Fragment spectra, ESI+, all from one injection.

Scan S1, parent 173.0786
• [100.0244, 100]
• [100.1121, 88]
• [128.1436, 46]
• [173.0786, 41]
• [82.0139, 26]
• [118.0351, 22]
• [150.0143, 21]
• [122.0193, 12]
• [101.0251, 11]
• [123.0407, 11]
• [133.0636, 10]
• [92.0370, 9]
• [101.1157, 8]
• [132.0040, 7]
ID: Ion formula probably C6H14NaO4+. Another ion of the same compound would help confirm this. Some main peaks are unassigned, so the spectrum may be mixed. Observed at 8.7 min.

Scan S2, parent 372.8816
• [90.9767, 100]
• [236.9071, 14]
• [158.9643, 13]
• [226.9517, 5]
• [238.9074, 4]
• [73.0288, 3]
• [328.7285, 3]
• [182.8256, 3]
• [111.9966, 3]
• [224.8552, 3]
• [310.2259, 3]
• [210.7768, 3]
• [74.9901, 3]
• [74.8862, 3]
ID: Reads as inorganic or metal-containing ion. Observed at 8.8 min.

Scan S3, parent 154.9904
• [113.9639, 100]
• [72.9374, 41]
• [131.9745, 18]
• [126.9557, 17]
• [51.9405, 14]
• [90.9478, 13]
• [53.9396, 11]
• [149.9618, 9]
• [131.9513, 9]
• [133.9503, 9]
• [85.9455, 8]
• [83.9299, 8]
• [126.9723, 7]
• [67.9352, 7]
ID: Reads as inorganic or metal-containing ion. Observed at 9.3 min.

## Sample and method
Instrument: Q Exactive
Study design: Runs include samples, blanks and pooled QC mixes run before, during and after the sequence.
Title: Laboratory UC Berkeley Metabolomics
Repository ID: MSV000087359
